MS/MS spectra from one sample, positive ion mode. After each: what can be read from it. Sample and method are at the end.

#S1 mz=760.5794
strong (>10%)	184.075
weak (<10%)	359.035, 158.017, 438.878, 444.006, 301.002, 124.996, 137.078, 717.439, 185.074, 308.993, 601.547, 489.073, 176.041, 502.323 [C26H49NO6P+], 469.912, 608.809, 167.985
Annotation?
Likely formula C42H82NO8P ([M+H]+, ion C42H83NO8P+). Likely class: Glycerophospholipids. Estimated probability 0.74. Elutes at 393 s.

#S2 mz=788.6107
strong (>10%)	184.073, 117.087, 606.553 [C35H77NO4P+], 605.547 [C39H73O4+]
weak (<10%)	607.557, 120.048, 185.087, 347.220 [C21H31O4+], 341.304 [C21H41O3+], 175.139, 337.152, 406.101, 195.040 [C6H12O5P+], 535.335 [C27H52O8P+], 132.983, 217.969, 177.163 [C13H21+], 186.078
Identity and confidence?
Tentatively the lipid PC 36:1 (C44H86NO8P, [M+H]+). Estimated probability 0.57. Elutes at 401 s.

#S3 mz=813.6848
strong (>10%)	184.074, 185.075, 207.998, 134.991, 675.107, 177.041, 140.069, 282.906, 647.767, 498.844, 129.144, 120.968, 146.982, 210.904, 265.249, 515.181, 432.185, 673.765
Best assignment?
Ion formula probably C47H94N2O6P+. Some main peaks are unassigned, so the spectrum may be mixed. Elutes at 403 s.

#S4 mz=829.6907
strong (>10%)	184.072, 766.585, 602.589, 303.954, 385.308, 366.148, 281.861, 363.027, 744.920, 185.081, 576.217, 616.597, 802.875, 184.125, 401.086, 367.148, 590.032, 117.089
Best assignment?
Tentatively the lipid PC O-40:2 (C48H94NO7P, [M+H]+). What was isolated is the M+1 isotope of that ion. Estimated probability 0.55. Elutes at 422 s.

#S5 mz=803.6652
strong (>10%)	184.074, 184.103, 185.077
weak (<10%)	341.991, 528.825, 130.131, 309.993, 803.659 [C45H92N2O7P+ (precursor)], 383.971, 154.086 [C8H12NO2+], 400.704, 542.211, 186.950, 664.116, 786.998, 339.221, 751.527, 254.826
What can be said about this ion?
Ion formula probably C45H92N2O7P+. Elutes at 427 s.

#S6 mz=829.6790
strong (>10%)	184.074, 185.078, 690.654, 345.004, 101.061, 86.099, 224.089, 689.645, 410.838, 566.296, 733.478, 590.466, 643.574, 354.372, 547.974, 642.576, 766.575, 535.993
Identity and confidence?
Ion formula probably C47H94N2O7P+. Elutes at 438 s.

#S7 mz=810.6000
strong (>10%)	184.073, 810.594 [C46H85NO8P+ (precursor)], 185.078, 529.890, 135.005, 185.098, 138.050, 329.146, 524.317, 749.498, 504.347 [C26H51NO6P+]
weak (<10%)	606.544 [C38H72NO4+], 146.980, 507.951, 98.984 [H4O4P+], 603.063, 168.039, 627.534 [C41H71O4+]
Identity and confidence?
Probably PC 38:4, C46H84NO8P, as [M+H]+. Estimated probability 0.74. Elutes at 439 s.

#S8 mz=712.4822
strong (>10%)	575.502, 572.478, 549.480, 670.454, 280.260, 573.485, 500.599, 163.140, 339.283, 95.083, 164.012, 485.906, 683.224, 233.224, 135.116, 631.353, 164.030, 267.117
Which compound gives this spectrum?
Tentative formulas, best first: C37H72NNaO8P+ 0.16. Elutes at 461 s.

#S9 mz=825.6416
strong (>10%)	184.072, 766.569 [C44H81NO7P+ (loss of C3H9N)], 162.060, 825.647 [C47H90N2O7P+ (precursor)], 767.565 [C43H80N2O7P+ (loss of C4H10)], 282.298, 146.984 [C4H4O4P+], 377.122, 371.368 [C27H47+], 383.176, 689.724, 688.634 [C41H87NO4P+], 147.121, 554.026, 493.084, 619.670 [C43H87O+], 687.560, 389.086
Which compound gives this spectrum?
Ion formula probably C47H90N2O7P+. Elutes at 462 s.

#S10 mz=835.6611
strong (>10%)	184.074, 185.079, 652.600, 151.007, 141.037, 776.595 [C44H84NNaO6P+ (loss of C3H9N)], 104.010 [C4H3NNaO+], 184.106, 186.080, 340.291, 793.602
weak (<10%)	748.493, 146.984 [C4H4O4P+], 389.910, 719.003, 185.114 [C8H18NaO3+], 446.324, 716.425
Best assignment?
Ion formula probably C47H93N2NaO6P+. Another ion of the same compound would help confirm this. Estimated probability 0.81. Elutes at 482 s.

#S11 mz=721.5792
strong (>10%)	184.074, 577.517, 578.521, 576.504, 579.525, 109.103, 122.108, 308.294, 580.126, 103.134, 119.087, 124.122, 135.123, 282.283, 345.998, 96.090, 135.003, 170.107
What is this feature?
Unknown. Elutes at 485 s.

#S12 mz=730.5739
strong (>10%)	184.074, 337.272 [C21H37O3+], 339.289 [C21H39O3+], 590.566 [C35H77NO3P+], 589.551 [C39H73O3+], 107.086 [C8H11+], 135.125, 591.547 [C35H76O4P+], 565.554 [C37H73O3+], 202.095, 185.080, 692.322, 151.107, 297.237, 392.301, 185.983, 235.946, 95.085 [C7H11+]
What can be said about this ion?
Ion formula probably C41H81NO7P+. Likely class: Glycerophospholipids. Estimated probability 0.81. Elutes at 489 s.

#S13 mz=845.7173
strong (>10%)	184.073, 185.078, 662.612, 182.070, 146.976, 843.692
weak (<10%)	140.062, 842.548, 143.987, 660.585, 663.634, 148.076 [C9H10NO+], 265.276, 191.054, 142.123 [C8H16NO+], 601.507 [C34H70N2O4P+], 204.090, 277.930
Best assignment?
Tentatively the lipid PC O-40:2 (C48H94NO7P, [M+NH4]+). This scan alone may not settle the call. Estimated probability 0.67. Elutes at 497 s.

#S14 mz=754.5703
strong (>10%)	184.074, 363.289 [C23H39O3+], 617.511, 549.483 [C35H65O4+], 363.318, 699.522, 47.987, 124.996
weak (<10%)	339.288 [C21H39O3+], 436.327, 205.088, 290.300, 653.542, 175.113, 282.271, 264.262, 266.286, 588.241
What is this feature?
Ion formula probably C43H81NO7P+. Estimated probability 0.57. Elutes at 501 s.

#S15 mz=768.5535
strong (>10%)	184.074, 195.005 [C5H8O6P+], 164.008, 627.533 [C41H71O4+], 629.541, 185.075, 605.558, 342.305, 625.534, 148.049, 120.969 [C2H2O4P+], 709.525, 86.101, 626.574, 165.012, 322.046, 84.062, 183.218
What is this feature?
Ion formula probably C43H79NO8P+. Estimated probability 0.74. Elutes at 511 s.

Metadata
Study organism: Homo sapiens
Acquired on: maXis
Study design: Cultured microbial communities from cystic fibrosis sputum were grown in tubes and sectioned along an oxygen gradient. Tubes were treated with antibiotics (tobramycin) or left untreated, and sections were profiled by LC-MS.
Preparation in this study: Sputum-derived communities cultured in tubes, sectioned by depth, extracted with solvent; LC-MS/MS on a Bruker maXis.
Material: sputum culture section
Dataset: 3D WinCF Tubes
Tags: cystic fibrosis
Accession: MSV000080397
